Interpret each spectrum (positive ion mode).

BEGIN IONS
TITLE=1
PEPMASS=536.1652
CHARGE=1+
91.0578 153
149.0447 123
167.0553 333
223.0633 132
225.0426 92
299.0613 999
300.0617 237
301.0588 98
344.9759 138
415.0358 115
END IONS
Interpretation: Reads as siloxane background ion. (p = 0.95). RT 0.9 min.

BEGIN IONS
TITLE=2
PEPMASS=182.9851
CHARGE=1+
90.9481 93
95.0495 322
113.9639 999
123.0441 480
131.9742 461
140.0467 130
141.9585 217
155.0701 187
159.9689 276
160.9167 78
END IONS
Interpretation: Reads as iron adduct ion (FeC5H7N2O2+). (p = 0.78). RT 1.1 min.

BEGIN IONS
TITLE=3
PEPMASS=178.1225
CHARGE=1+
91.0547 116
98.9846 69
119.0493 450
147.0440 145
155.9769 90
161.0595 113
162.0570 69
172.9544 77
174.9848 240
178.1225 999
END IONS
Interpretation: Ion formula C11H16NO+; adduct and structure open. RT 1.1 min.

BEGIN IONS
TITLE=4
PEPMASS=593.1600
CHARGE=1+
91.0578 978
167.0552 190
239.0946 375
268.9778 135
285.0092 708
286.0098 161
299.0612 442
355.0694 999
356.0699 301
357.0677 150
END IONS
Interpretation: Reads as siloxane background ion. (p = 0.95). RT 0.9 min.

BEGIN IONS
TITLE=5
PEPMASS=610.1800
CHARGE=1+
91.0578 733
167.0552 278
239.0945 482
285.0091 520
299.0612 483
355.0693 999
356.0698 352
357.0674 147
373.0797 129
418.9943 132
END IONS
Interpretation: Reads as siloxane background ion. (p = 0.95). RT 1.0 min.

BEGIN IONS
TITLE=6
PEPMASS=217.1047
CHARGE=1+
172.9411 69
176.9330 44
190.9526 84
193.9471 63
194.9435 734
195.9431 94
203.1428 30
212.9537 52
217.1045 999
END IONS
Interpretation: Reads as inorganic or metal-containing ion. (p = 0.80). RT 1.0 min.

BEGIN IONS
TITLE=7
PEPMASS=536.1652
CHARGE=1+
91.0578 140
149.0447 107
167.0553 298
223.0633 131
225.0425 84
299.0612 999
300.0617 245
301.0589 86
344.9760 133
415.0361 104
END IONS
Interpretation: Reads as siloxane background ion. (p = 0.95). RT 1.0 min.

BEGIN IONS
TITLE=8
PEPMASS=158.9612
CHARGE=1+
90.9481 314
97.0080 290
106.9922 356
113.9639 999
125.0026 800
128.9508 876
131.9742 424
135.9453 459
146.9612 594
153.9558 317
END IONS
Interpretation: Reads as inorganic or metal-containing ion. (p = 0.80). RT 0.9 min.

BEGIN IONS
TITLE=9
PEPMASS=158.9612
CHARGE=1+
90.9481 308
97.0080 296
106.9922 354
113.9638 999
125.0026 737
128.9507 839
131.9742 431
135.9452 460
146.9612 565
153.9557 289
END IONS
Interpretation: Reads as inorganic or metal-containing ion. (p = 0.80). RT 1.1 min.

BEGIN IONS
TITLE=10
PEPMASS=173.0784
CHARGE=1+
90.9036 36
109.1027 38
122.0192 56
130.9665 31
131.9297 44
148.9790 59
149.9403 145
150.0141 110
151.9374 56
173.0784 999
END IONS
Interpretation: Ion formula probably C6H14NaO4+. The call may need more than this one scan. RT 1.1 min.

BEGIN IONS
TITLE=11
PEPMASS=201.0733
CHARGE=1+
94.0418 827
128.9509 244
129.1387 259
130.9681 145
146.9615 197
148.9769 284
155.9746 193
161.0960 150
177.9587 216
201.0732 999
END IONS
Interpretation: Not annotated. RT 1.0 min.

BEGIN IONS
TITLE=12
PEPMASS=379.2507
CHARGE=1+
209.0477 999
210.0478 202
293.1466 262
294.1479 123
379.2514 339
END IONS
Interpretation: Tentative formulas, best first: C22H36ClN2O+ (score 0.20, explains 51%). RT 1.0 min.

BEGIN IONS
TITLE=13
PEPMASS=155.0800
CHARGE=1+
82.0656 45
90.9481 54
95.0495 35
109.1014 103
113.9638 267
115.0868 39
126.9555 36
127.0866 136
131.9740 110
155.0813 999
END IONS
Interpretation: Small ions: 115.0868 C5H11N2O+, 95.0495 C6H7O+. RT 1.1 min.

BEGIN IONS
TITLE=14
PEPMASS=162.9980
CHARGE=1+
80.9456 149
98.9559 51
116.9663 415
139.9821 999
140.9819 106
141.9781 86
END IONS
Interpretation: Reads as inorganic or metal-containing ion. (p = 0.80). RT 1.1 min.

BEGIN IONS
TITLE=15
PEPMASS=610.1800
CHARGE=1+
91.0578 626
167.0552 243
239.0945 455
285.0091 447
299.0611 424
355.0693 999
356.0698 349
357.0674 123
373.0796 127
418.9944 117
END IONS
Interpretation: Reads as siloxane background ion. (p = 0.95). RT 1.1 min.

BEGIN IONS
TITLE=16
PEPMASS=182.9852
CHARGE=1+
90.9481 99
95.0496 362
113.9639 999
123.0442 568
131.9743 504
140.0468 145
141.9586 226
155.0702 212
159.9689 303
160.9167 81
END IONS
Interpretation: Reads as iron adduct ion (FeC5H7N2O2+). (p = 0.78). RT 1.0 min.

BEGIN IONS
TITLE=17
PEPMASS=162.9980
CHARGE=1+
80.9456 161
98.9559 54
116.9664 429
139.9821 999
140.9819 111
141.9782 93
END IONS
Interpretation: Reads as inorganic or metal-containing ion. (p = 0.80). RT 1.0 min.

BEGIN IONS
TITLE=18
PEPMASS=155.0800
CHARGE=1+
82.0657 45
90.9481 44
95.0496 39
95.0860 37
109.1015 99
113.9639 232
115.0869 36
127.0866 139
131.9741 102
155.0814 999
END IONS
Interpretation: Small ions: 127.0866 C6H11N2O+, 115.0869 C5H11N2O+, 95.0496 C6H7O+. RT 1.0 min.

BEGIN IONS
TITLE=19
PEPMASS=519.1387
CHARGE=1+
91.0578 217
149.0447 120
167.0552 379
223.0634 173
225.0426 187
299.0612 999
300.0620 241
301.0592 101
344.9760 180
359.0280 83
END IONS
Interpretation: Reads as siloxane background ion. (p = 0.95). RT 1.0 min.

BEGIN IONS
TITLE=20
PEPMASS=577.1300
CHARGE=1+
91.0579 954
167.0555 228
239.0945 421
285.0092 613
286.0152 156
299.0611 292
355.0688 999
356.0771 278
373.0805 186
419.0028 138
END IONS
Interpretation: Reads as siloxane background ion. (p = 0.95). RT 0.9 min.

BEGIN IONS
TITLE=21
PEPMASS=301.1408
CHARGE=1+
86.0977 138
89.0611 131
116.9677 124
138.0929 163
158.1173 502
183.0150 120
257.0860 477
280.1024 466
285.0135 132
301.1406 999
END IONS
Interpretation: Not annotated. RT 1.1 min.

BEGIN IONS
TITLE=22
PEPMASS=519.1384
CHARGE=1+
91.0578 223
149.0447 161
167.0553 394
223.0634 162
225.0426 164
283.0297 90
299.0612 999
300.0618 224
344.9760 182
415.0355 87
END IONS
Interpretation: Reads as siloxane background ion. (p = 0.95). RT 1.0 min.

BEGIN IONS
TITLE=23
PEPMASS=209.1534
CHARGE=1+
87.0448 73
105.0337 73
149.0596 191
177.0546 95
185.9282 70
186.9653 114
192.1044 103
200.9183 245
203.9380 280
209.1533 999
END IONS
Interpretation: Small ions: 87.0448 C4H7O2+. RT 1.0 min.

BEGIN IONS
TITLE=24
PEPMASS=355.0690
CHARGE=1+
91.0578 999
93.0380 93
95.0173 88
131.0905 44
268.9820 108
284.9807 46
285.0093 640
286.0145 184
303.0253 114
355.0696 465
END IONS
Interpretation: Reads as siloxane background ion. (p = 0.95). RT 1.1 min.

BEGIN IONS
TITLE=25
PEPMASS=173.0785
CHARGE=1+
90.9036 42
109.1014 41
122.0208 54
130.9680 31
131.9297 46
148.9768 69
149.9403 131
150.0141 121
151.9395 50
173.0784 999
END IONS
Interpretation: Ion formula probably C6H14NaO4+. The call may need more than this one scan. RT 1.0 min.

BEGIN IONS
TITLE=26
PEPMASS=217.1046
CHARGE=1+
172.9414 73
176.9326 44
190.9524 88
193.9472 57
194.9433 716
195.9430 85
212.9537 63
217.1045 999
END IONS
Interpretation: Reads as inorganic or metal-containing ion. A better scan would help confirm this. (p = 0.78). RT 1.1 min.

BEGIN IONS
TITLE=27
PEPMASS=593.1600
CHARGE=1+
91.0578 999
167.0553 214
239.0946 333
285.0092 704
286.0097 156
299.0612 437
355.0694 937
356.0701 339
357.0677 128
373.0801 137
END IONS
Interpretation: Reads as siloxane background ion. (p = 0.95). RT 1.0 min.

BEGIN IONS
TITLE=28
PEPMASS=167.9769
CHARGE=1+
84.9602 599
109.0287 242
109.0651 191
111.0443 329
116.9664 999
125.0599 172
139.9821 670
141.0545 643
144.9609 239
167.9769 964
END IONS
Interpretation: Reads as inorganic or metal-containing ion. (p = 0.80). RT 1.1 min.

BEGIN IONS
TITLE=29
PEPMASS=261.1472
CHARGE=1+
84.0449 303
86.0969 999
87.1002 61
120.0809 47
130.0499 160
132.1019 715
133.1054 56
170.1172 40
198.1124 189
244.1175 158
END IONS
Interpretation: [M+H]+ of C11H20N2O5; a weak lead is gamma-Glutamylleucine, CC(C)CC(NC(=O)CCC(N)C(=O)O)C(=O)O or something close to it. (p = 0.66). RT 0.9 min.
Possible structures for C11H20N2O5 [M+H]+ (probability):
gamma-Glutamylleucine, CC(C)CC(NC(=O)CCC(N)C(=O)O)C(=O)O 0.38
gamma-Glu-Ile, CCC(C)C(NC(=O)CCC(N)C(=O)O)C(=O)O 0.11
2-[[(4S)-4-amino-4-carboxybutanoyl]amino]hexanoic acid, CCCCC(NC(=O)CCC(N)C(=O)O)C(=O)O 0.03
other 0.48

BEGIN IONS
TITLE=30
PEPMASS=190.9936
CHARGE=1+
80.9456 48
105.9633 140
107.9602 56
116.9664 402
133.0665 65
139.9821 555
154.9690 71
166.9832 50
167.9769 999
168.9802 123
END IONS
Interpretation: Reads as inorganic or metal-containing ion. (p = 0.80). RT 1.0 min.

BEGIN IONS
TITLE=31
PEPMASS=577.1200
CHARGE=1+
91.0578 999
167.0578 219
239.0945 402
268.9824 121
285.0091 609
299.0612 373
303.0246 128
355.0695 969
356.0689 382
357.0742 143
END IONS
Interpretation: Reads as siloxane background ion. (p = 0.95). RT 1.1 min.

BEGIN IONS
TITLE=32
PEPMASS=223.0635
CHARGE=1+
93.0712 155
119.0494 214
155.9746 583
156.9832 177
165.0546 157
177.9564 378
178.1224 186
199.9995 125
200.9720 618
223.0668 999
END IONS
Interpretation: No annotation. RT 1.1 min.

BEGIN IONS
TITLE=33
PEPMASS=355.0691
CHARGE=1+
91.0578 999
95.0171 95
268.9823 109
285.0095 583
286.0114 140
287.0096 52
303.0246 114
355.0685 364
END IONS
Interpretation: Reads as siloxane background ion. (p = 0.95). RT 1.0 min.

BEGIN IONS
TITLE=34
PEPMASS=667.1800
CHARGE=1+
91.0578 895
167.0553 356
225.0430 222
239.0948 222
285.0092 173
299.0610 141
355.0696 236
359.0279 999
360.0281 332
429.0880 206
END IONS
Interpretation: Reads as siloxane background ion. (p = 0.95). RT 1.1 min.

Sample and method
Source given for the study: Homo sapiens
MS platform: Q Exactive
Preparation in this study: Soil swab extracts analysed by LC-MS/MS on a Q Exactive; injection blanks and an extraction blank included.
Run details: setting: pine forest; time: 0 days since placement; material: soil beneath corpse left hip; treatment: corpse decomposition; health: pre rupture
Project: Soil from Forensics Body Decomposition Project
